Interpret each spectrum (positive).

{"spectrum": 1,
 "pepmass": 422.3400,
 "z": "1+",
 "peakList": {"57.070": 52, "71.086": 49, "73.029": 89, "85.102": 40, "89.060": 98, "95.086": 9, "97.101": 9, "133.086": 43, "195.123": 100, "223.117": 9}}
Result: Fragments with one fitting formula: 97.101 C7H13+, 95.086 C7H11+, 89.060 C4H9O2+, 85.102 C6H13+, 73.029 C3H5O2+, 71.086 C5H11+, 57.070 C4H9+. Possible markers: 89.060 (polyethylene glycol unit). It comes off at 6.5 min.

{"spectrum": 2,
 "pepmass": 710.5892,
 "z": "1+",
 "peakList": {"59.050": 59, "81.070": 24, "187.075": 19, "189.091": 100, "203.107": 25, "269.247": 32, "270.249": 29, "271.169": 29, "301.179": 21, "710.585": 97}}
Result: Fragments with one fitting formula: 81.070 C6H9+, 59.050 C3H7O+. Tentative formulas, best first: C42H80NO7+, score 0.19. It comes off at 6.6 min.

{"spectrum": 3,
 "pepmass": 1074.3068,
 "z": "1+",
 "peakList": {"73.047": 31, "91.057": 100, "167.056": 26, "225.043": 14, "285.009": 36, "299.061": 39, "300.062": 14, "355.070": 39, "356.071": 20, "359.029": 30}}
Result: Likely siloxane background ion. It comes off at 6.6 min.

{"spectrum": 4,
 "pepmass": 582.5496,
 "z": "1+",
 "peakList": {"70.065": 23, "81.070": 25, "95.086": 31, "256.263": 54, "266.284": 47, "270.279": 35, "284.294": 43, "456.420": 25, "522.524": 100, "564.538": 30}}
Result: Mass differences fit H2O to 564.538. Fragments with one fitting formula: 95.086 C7H11+, 81.070 C6H9+, 70.065 C4H8N+. Possible markers: 70.065 (proline immonium). It comes off at 6.6 min.

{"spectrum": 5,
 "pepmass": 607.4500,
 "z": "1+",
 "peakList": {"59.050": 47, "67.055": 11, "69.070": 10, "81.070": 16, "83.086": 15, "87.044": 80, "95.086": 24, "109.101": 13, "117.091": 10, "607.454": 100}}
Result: Tentative formulas, best first: C43H59O2+, score 0.74. Top candidate: [M+H]+ of C43H58O2. Under C43H59O2+: fragments: 117.091 C6H13O2+, 109.101 C8H13+, 95.086 C7H11+, 87.044 C4H7O2+, 83.086 C6H11+, 81.070 C6H9+, 69.070 C5H9+, 67.055 C5H7+, 59.050 C3H7O+. It comes off at 6.6 min.

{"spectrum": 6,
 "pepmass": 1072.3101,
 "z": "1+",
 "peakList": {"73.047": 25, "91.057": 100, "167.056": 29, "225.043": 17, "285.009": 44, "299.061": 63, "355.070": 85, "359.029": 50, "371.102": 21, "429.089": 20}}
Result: Likely siloxane background ion. It comes off at 6.6 min.

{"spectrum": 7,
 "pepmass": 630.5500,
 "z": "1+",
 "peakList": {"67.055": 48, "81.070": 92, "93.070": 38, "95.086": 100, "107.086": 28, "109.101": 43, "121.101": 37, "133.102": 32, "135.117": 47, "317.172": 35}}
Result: Fragments with one fitting formula: 135.117 C10H15+, 109.101 C8H13+, 107.086 C8H11+, 95.086 C7H11+, 93.070 C7H9+, 81.070 C6H9+, 67.055 C5H7+. Tentative formulas, best first: C37H76NO4S+, score 0.10. It comes off at 6.6 min.

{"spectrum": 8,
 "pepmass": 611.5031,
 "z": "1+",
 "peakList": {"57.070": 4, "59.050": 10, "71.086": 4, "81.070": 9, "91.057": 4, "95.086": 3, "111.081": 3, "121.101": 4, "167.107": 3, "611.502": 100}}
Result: Best ion formula, uncertain: C40H67O4+. It comes off at 6.6 min.
Peak assignments: 57.070 C4H9+; 59.050 C3H7O+; 71.086 C5H11+; 81.070 C6H9+; 95.086 C7H11+; 111.081 C7H11O+; 167.107 C10H15O2+; 611.502 precursor

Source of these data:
Species: Homo sapiens
Acquired on: Q Exactive
Extract: ethanol-water (9:1)
Material: arm skin
Clinical group: healthy
Method: C18 positive ESI, Q Exactive
Data set: Amerindians UrbanizationGradient
Repository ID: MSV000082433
